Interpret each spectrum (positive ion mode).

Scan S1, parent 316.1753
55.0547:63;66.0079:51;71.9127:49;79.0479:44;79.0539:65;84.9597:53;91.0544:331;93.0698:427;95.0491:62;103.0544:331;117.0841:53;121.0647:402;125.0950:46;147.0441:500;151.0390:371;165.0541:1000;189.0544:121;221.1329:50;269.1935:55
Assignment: [M+NH4]+ of C15H22O6; probably 11,12-dihydroxysydonic acid, CC(O)(CO)CCCC(C)(O)c1ccc(C(=O)O)cc1O or a near isomer. Eluted at 1.6 min.
Structure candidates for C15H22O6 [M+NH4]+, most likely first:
0.46 11,12-dihydroxysydonic acid, CC(O)(CO)CCCC(C)(O)c1ccc(C(=O)O)cc1O
0.54 something else
Annotated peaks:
55.0547 C4H7+
79.0539 C6H7+
91.0544 C7H7+
93.0698 C7H9+
95.0491 C6H7O+
103.0544 C8H7+
121.0647 C8H9O+
125.0950 C8H13O+
147.0441 C9H7O2+
151.0390 C8H7O3+
165.0541 C9H9O3+

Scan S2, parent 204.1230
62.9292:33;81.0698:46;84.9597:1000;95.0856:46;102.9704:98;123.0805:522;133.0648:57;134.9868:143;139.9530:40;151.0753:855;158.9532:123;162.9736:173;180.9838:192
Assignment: Tentative composition C9H18NO4+. Another ion of the same compound would help confirm this. Some main peaks are unassigned, so the spectrum may be mixed. Eluted at 1.8 min.

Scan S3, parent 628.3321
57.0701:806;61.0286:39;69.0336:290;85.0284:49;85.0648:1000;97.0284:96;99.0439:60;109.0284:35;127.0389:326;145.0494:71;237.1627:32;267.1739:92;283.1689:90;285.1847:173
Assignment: [M+NH4]+ of C31H46O12; a weak lead is 3',4'-Didesulfo-4-carboxyatractyloside, C=C1C2CCC3C4(C)CC(OC5OC(CO)C(O)C(O)C5OC(=O)CC(C)C)CC(C(=O)O)(C(=O)O)C4CCC3(C2)C1O or something close to it. Eluted at 3.3 min.
Structure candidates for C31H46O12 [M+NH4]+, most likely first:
0.24 3',4'-Didesulfo-4-carboxyatractyloside, C=C1C2CCC3C4(C)CC(OC5OC(CO)C(O)C(O)C5OC(=O)CC(C)C)CC(C(=O)O)(C(=O)O)C4CCC3(C2)C1O
0.76 something else
Annotated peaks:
57.0701 C4H9+
69.0336 C4H5O+
85.0284 C4H5O2+
85.0648 C5H9O+
97.0284 C5H5O2+
99.0439 C5H7O2+
127.0389 C6H7O3+
145.0494 C6H9O4+
267.1739 C19H23O+
283.1689 C19H23O2+
285.1847 C19H25O2+

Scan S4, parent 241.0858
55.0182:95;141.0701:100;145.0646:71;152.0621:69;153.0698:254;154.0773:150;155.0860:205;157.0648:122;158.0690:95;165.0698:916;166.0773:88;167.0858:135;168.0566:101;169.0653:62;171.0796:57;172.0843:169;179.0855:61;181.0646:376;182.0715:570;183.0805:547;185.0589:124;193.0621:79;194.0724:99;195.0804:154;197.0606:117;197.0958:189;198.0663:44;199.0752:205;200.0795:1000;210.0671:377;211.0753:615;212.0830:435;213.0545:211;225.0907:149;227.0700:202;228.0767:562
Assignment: Tentative composition C15H13O3+. Eluted at 3.9 min.
Annotated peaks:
55.0182 C3H3O+
141.0701 C11H9+
145.0646 C10H9O+ (C5H4O2 lost)
153.0698 C12H9+ (C3H4O3 lost)
154.0773 C12H10+•
155.0860 C12H11+ (C3H2O3 lost)
157.0648 C11H9O+ (C4H4O2 lost)
165.0698 C13H9+ (C2H4O3 lost)
167.0858 C13H11+ (C2H2O3 lost)
168.0566 C12H8O+•
169.0653 C12H9O+ (C3H4O2 lost)
171.0796 C12H11O+ (C3H2O2 lost)
179.0855 C14H11+ (CH2O3 lost)
181.0646 C13H9O+ (C2H4O2 lost)
183.0805 C13H11O+ (C2H2O2 lost)
185.0589 C12H9O2+ (C3H4O lost)
195.0804 C14H11O+ (CH2O2 lost)
197.0958 C14H13O+ (CO2 lost)
199.0752 C13H11O2+ (C2H2O lost)
210.0671 C14H10O2+•
211.0753 C14H11O2+ (CH2O lost)
212.0830 C14H12O2+•
213.0545 C13H9O3+ (C2H4 lost)
227.0700 C14H11O3+ (CH2 lost)

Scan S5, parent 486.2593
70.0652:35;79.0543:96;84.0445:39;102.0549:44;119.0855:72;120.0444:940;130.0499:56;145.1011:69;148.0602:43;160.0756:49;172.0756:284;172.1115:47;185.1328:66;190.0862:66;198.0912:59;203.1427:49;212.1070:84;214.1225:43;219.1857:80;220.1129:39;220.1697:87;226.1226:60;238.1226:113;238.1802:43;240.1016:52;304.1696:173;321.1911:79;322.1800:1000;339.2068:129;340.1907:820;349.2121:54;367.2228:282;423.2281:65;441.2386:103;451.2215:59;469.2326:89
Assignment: [M+H]+ of C26H35N3O6; a weak lead is CC1(CCCC=CCC=CCCCC(=O)NC(CCC(=O)O)C(=O)O)NC(=O)c2ccccc2N1 or something close to it. Eluted at 4.8 min.
Structure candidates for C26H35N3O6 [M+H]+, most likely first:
0.52 CC1(CCCC=CCC=CCCCC(=O)NC(CCC(=O)O)C(=O)O)NC(=O)c2ccccc2N1
0.48 something else
Annotated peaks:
79.0543 C6H7+
102.0549 C4H8NO2+
119.0855 C9H11+
120.0444 C7H6NO+
130.0499 C5H8NO3+
145.1011 C11H13+
148.0602 C5H10NO4+
160.0756 C10H10NO+
172.0756 C11H10NO+
172.1115 C12H14N+
185.1328 C14H17+
190.0862 C11H12NO2+
198.0912 C13H12NO+
203.1427 C14H19O+
212.1070 C14H14NO+
214.1225 C14H16NO+
219.1857 C14H23N2+
220.1697 C14H22NO+
226.1226 C15H16NO+
238.1226 C16H16NO+
238.1802 C14H24NO2+
240.1016 C15H14NO2+
304.1696 C21H22NO+
322.1800 C21H24NO2+
339.2068 C21H27N2O2+
340.1907 C21H26NO3+
349.2121 C19H29N2O4+
367.2228 C19H31N2O5+
423.2281 C25H31N2O4+ (CH5NO2 lost)
441.2386 C25H33N2O5+ (CH3NO lost)
451.2215 C26H31N2O5+ (H2O + NH3 lost)
469.2326 C26H33N2O6+ (NH3 lost)

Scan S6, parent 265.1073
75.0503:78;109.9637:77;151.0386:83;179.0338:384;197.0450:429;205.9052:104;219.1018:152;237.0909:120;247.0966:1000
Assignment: Likely formula C14H16O5 ([M+H]+, ion C14H17O5+). Eluted at 5.8 min.
Structure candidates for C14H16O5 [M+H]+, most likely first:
0.20 Oxosorbicillinol (tautomer), CC=CC=CC(O)=C1C(=O)C(C)(O)C(=O)C(C)=C1O
0.80 something else
Annotated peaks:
151.0386 C8H7O3+
179.0338 C9H7O4+ (C5H10O lost)
197.0450 C9H9O5+ (C5H8 lost)
219.1018 C13H15O3+ (CH2O2 lost)
247.0966 C14H15O4+ (H2O lost)

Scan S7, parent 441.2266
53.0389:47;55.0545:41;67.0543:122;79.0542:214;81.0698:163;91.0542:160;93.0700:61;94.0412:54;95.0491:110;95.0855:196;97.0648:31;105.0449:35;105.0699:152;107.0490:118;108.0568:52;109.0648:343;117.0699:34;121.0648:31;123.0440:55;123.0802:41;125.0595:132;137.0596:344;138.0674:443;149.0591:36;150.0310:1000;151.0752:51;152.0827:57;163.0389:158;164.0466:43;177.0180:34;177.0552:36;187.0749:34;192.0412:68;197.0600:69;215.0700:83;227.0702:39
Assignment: Tentatively CCCCCc1cc2cc(O)cc(Oc3c(O)cc(OC)cc3CCCCC)c2c(=O)o1 (C26H32O6, [M+H]+). Eluted at 6.2 min.
Structure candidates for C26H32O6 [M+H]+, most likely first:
0.62 CCCCCc1cc2cc(O)cc(Oc3c(O)cc(OC)cc3CCCCC)c2c(=O)o1
0.38 something else
Annotated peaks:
53.0389 C4H5+
55.0545 C4H7+
67.0543 C5H7+
79.0542 C6H7+
81.0698 C6H9+
91.0542 C7H7+
93.0700 C7H9+
95.0491 C6H7O+
95.0855 C7H11+
105.0699 C8H9+
107.0490 C7H7O+
109.0648 C7H9O+
123.0440 C7H7O2+
123.0802 C8H11O+
125.0595 C7H9O2+
137.0596 C8H9O2+
138.0674 C8H10O2+•
150.0310 C8H6O3+•
151.0752 C9H11O2+
163.0389 C9H7O3+
197.0600 C13H9O2+
215.0700 C13H11O3+

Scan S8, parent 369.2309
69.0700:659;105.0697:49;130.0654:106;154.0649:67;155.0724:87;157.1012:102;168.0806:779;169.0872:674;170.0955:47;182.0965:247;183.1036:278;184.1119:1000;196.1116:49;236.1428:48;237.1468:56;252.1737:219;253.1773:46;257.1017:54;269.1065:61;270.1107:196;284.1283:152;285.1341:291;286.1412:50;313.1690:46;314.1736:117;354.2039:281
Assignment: Fragments with one fitting formula: 157.1012 C12H13+, 130.0654 C9H8N+, 69.0700 C5H9+. No formula scored well. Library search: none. Eluted at 6.3 min.

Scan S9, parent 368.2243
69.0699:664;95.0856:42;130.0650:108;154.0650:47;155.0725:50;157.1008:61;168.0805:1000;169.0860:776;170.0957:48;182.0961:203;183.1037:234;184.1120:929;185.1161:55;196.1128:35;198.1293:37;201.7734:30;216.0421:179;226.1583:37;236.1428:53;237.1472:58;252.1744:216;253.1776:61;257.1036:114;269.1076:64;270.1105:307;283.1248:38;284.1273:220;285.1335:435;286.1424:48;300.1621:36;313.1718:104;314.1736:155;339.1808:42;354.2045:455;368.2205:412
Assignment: Fragments with one fitting formula: 169.0860 C9H13O3+, 157.1008 C12H13+, 130.0650 C9H8N+, 69.0699 C5H9+. Tentative formulas, best first: C20H34NO3S+ (score 0.35, explains 58%). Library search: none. Eluted at 6.3 min.

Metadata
Preparation in this study: LC-accurate mass MS/MS in positive ESI mode with a PFP column; mixtures of compound standards.
Method: positive ESI, PFP column
Run type: standard
Material: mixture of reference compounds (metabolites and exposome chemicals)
Title: 2022 CASMI Contest - Raw Data
